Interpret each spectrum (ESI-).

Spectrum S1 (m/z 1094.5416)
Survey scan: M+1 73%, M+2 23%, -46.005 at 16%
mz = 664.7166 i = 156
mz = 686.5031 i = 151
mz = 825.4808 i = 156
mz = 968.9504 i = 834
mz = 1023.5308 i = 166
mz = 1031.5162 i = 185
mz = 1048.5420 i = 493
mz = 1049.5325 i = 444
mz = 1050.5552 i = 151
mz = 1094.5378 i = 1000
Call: Mass differences fit CO2 to 1050.5552, CH2O2 to 1048.5420. No confident formula. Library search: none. Elutes at 4.6 min. Energy setting: 10.

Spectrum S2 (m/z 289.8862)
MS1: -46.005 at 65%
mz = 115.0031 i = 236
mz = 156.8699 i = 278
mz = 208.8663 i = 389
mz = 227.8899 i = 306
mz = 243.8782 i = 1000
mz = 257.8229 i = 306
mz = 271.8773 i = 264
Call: Mass differences fit H2O to 271.8773. No confident formula. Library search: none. Elutes at 4.7 min. Energy setting: 10.

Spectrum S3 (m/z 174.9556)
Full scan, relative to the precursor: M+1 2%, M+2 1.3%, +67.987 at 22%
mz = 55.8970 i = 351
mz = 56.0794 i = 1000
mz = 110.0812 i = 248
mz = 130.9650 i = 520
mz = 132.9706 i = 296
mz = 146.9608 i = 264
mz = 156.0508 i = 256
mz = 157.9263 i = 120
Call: Ion formula probably CH5O6P2-. Much of the strong signal is not assigned to this ion. Elutes at 4.7 min. Energy setting: 10.

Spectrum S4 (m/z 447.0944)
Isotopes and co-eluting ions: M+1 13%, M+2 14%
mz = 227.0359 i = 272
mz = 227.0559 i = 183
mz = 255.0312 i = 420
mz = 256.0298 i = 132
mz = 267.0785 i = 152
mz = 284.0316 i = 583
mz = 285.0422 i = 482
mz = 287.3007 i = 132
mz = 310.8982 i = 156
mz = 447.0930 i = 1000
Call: Mass differences fit C6H10O5 to 285.0422. Formula candidates: C19H19N4O7S- (score 0.21, explains 70%). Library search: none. Elutes at 4.6 min. Energy setting: 10.

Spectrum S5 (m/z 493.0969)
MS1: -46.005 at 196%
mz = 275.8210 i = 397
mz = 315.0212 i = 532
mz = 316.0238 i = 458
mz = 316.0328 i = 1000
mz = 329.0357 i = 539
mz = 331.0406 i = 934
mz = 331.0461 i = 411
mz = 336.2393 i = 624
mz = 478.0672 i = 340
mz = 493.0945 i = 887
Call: Ion formula probably C22H21O13-. Much of the strong signal is not assigned to this ion. Elutes at 4.6 min. Energy setting: 10.

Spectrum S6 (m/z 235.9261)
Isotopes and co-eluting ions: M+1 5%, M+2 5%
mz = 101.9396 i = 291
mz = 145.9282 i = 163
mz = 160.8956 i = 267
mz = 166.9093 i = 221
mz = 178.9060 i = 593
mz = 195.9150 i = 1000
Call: Reads as inorganic or metal-containing ion. This scan alone may not settle the call. Elutes at 4.7 min. Energy setting: 10.

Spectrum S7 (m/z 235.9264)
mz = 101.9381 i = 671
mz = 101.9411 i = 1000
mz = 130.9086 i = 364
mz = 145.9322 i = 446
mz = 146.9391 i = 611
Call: Reads as inorganic or metal-containing ion. This scan alone may not settle the call. Elutes at 4.7 min. Energy setting: 10.

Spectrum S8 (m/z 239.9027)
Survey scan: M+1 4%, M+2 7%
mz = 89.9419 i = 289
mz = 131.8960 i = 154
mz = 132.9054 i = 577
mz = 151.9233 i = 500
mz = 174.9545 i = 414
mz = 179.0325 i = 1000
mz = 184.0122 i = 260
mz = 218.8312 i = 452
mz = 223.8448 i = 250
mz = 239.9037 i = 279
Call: Reads as inorganic or metal-containing ion. This scan alone may not settle the call. Elutes at 4.7 min. Energy setting: 10.

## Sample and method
Acquired on: Waters SYNAPT G2-S
